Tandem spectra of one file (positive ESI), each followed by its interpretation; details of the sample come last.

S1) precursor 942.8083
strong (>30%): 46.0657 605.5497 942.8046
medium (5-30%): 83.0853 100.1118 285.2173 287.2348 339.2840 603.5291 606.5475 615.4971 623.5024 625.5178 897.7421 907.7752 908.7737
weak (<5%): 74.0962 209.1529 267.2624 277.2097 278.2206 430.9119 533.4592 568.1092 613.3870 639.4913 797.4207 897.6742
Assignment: Small ions: 100.1118 C6H14N+, 83.0853 C6H11+.

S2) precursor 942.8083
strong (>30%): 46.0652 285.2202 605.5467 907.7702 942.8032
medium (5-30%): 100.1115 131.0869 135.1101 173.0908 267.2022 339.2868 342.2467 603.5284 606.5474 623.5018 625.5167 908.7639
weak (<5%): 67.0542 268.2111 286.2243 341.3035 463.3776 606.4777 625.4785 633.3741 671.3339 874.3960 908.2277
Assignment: Neutral losses: H2O + NH3 to 907.7702. Small ions: 100.1115 C6H14N+, 46.0652 C2H8N+.

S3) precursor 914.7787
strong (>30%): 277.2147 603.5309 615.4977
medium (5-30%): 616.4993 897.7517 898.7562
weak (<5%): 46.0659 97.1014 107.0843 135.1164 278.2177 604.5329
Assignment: Best ion formula, uncertain: C57H104NO7+.
Fragment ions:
  897.7517 C57H101O7+ (NH3 lost)
  615.4977 C39H67O5+
  603.5309 C39H71O4+
  277.2147 C18H29O2+

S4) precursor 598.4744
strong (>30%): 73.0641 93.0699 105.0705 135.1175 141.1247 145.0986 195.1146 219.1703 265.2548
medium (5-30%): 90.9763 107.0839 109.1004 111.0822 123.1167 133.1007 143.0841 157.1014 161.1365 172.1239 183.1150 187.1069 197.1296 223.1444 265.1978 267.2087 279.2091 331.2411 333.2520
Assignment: Small ions: 157.1014 C12H13+, 133.1007 C10H13+, 123.1167 C9H15+, 109.1004 C8H13+, 93.0699 C7H9+.

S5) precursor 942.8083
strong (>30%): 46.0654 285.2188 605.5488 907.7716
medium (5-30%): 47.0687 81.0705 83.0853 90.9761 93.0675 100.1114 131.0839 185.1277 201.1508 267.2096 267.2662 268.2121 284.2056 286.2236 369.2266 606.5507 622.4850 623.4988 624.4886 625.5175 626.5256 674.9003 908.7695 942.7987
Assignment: Neutral losses: H2O + NH3 to 907.7716. Small ions: 100.1114 C6H14N+, 83.0853 C6H11+, 46.0654 C2H8N+.

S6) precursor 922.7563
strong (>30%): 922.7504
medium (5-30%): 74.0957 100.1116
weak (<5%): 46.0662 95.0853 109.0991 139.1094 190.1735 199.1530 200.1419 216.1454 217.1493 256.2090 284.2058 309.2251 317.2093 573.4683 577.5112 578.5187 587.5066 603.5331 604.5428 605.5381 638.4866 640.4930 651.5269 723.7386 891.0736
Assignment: Small ions: 100.1116 C6H14N+, 95.0853 C7H11+, 74.0957 C4H12N+.

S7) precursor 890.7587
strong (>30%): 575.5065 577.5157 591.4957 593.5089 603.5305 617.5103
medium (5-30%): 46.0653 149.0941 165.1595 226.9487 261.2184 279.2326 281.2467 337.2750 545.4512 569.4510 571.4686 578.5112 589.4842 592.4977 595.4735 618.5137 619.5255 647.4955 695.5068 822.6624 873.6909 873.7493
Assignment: Small ions: 46.0653 C2H8N+.

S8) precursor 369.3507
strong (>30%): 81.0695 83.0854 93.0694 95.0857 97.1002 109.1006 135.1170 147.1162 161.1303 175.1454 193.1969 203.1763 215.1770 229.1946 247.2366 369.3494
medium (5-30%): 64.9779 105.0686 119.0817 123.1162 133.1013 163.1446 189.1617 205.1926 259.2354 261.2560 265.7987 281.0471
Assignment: The ion is C27H45+.

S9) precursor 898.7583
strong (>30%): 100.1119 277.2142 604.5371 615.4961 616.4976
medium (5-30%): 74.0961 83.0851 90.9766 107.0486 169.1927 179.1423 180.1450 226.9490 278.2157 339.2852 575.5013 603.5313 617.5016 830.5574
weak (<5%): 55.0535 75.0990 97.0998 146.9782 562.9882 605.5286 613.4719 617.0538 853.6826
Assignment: Small ions: 107.0486 C7H7O+, 100.1119 C6H14N+, 83.0851 C6H11+, 74.0961 C4H12N+.

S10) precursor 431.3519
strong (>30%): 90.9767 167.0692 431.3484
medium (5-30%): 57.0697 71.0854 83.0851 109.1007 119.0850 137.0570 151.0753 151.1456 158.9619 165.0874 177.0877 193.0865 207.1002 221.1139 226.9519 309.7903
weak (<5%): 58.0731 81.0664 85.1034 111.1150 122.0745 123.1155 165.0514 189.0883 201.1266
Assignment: Best ion formula, uncertain: C28H47O3+. Estimated probability 0.68.
Chance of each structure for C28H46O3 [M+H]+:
  0.28 CC(=CCC1=C(O)C(C)=C(C)C(=O)C1=O)CCCC(C)CCCC(C)CCCC(C)C
  0.16 CC1=C(C)C2=C(CCC(C)(CCCC(C)CCCC(C)CCCC(C)C)O2)C(=O)C1=O
  0.04 COC1=C(CC=C(C)CCCC(C)CCCC(C)CCCC(C)C)C(=O)C(C)=CC1=O
  0.52 none of these
Fragment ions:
  431.3484 C28H47O3+ precursor
  207.1002 C12H15O3+
  201.1266 C14H17O+
  193.0865 C11H13O3+
  167.0692 C9H11O3+
  151.0753 C9H11O2+
  119.0850 C9H11+
  109.1007 C8H13+
  83.0851 C6H11+
  71.0854 C5H11+
  57.0697 C4H9+

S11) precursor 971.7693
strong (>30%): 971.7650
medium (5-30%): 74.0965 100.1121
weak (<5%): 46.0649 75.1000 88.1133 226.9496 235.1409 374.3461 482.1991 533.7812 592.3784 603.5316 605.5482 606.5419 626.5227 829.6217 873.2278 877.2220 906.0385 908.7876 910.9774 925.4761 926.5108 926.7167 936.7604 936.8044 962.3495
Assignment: Small ions: 100.1121 C6H14N+, 74.0965 C4H12N+, 46.0649 C2H8N+.

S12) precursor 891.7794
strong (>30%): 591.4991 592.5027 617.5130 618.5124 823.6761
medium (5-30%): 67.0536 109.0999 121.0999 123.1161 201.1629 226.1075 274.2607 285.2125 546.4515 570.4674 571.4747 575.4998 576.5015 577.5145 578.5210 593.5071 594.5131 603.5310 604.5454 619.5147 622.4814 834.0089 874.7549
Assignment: Neutral losses: NH3 to 874.7549. Small ions: 123.1161 C9H15+, 67.0536 C5H7+.

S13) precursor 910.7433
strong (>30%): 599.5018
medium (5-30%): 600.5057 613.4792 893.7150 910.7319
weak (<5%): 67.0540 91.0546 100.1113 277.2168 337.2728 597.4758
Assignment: Best ion formula, uncertain: C57H100NO7+.
Fragment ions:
  613.4792 C39H65O5+
  599.5018 C39H67O4+

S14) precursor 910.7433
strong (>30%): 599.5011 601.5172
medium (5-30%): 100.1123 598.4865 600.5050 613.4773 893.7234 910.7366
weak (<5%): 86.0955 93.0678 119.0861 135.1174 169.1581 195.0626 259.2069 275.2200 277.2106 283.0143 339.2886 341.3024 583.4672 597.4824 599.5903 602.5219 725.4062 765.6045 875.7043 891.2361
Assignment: Best ion formula, uncertain: C57H100NO7+.
Fragment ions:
  910.7366 C57H100NO7+ precursor
  893.7234 C57H97O7+ (NH3 lost)
  601.5172 C39H69O4+
  599.5011 C39H67O4+
  119.0861 C9H11+

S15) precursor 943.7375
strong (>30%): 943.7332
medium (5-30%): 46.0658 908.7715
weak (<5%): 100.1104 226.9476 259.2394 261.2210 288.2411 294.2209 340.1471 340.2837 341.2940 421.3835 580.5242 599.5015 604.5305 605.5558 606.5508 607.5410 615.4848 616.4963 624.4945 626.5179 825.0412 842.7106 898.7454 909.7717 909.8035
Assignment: No annotation.

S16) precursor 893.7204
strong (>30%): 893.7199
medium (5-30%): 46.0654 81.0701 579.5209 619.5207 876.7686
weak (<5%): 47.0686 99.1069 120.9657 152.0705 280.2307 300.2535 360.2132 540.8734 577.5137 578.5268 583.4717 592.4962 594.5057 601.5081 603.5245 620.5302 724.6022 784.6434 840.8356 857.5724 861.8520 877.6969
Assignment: Small ions: 152.0705 C8H10NO2+, 81.0701 C6H9+, 46.0654 C2H8N+.

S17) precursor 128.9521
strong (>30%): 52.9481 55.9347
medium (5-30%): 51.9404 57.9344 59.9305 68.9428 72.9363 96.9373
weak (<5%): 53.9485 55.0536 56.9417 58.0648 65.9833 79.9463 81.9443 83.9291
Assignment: Likely inorganic or metal-containing ion. Estimated probability 0.80.

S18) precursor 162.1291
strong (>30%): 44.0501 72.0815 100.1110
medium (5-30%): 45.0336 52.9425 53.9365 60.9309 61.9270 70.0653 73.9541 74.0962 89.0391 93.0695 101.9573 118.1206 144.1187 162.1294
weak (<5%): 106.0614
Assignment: Neutral losses: H2O to 144.1187. Small ions: 93.0695 C7H9+, 74.0962 C4H12N+, 70.0653 C4H8N+.

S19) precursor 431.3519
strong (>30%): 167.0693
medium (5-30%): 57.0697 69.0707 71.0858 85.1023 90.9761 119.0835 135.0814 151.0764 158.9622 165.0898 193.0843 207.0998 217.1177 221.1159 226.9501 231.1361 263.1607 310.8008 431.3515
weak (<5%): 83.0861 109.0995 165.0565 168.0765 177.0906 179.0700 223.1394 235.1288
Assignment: Ranked ion formulas (unconfirmed): C28H47O3+ (score 0.29, explains 30%). Small ions: 71.0858 C5H11+, 57.0697 C4H9+.

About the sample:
Organism or sample type: Homo sapiens
MS platform: 6545 Q-TOF LC/MS
Study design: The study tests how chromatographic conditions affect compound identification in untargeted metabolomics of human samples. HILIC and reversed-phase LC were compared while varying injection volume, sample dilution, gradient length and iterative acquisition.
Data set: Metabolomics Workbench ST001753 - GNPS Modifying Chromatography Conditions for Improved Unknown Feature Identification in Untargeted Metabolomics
Tags: GNPS
